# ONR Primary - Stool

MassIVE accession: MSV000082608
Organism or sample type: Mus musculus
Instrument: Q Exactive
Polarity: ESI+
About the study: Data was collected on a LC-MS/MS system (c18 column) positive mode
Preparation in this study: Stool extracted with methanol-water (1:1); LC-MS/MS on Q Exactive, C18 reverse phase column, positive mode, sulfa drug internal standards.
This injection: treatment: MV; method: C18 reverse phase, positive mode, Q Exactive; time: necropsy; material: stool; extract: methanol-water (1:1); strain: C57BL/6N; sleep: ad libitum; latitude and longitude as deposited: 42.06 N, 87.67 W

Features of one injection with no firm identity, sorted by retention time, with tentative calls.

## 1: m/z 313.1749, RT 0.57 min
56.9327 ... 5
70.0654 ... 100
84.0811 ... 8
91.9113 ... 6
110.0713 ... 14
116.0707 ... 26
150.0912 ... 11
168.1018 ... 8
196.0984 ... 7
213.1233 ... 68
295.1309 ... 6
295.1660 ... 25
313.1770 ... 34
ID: Tentatively CC(C)(C)OC(=O)N1CCCC1C(=O)N1CCCC1C(=O)O or a related isomer (C15H24N2O5, [M+H]+). (p = 0.60).
Candidates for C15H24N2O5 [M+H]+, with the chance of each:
CC(C)(C)OC(=O)N1CCCC1C(=O)N1CCCC1C(=O)O (0.60)
other (0.40)
Fragment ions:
70.0654 = C4H8N+
84.0811 = C5H10N+
116.0707 = C5H10NO2+ loss of C10H15NO3
150.0912 = C9H12NO+ loss of C6H13NO4
168.1018 = C9H14NO2+ loss of C6H11NO3
213.1233 = C10H17N2O3+ loss of C5H8O2
295.1660 = C15H23N2O4+ loss of H2O
313.1770 = precursor

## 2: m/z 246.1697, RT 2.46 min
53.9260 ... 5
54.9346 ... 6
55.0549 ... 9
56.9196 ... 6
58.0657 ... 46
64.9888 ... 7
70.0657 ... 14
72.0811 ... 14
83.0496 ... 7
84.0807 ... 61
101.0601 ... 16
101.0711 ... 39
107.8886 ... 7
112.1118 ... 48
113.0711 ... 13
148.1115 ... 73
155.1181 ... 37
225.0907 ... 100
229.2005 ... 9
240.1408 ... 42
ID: Best ion formula, uncertain: C12H24NO4+. (p = 0.81).
Fragment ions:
55.0549 = C4H7+ loss of C8H17NO4
58.0657 = C3H8N+ loss of C9H16O4
70.0657 = C4H8N+ loss of C8H16O4
72.0811 = C4H10N+ loss of C8H14O4
83.0496 = C5H7O+ loss of C7H17NO3
84.0807 = C5H10N+ loss of C7H14O4
101.0601 = C5H9O2+ loss of C7H15NO2
112.1118 = C7H14N+ loss of C5H10O4
148.1115 = C10H14N+ loss of C2H10O4

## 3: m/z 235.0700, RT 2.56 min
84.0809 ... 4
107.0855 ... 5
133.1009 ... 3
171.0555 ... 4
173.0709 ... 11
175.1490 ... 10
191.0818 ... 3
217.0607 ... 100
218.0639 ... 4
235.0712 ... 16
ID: Likely formula C11H10N2O4 ([M+H]+, ion C11H11N2O4+). (p = 0.78).
Fragment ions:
107.0855 = C8H11+ loss of C3N2O4
173.0709 = C10H9N2O+ loss of CH2O3
217.0607 = C11H9N2O3+ loss of H2O
235.0712 = precursor

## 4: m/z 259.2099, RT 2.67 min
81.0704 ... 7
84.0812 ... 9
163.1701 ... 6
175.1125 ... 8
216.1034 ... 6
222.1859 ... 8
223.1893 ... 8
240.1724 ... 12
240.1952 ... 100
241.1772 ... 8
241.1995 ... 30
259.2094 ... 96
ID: Unassigned.

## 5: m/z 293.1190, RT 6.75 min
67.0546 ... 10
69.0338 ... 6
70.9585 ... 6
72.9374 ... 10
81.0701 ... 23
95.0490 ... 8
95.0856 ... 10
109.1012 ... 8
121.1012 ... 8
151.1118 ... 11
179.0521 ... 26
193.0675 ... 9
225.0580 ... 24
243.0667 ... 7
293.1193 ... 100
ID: Tentative formulas, best first: C16H21O3S+ 0.33. By mass alone: 151.1118 C10H15O+, 121.1012 C9H13+, 109.1012 C8H13+, 95.0856 C7H11+, 95.0490 C6H7O+, 81.0701 C6H9+, 69.0338 C4H5O+, 67.0546 C5H7+.
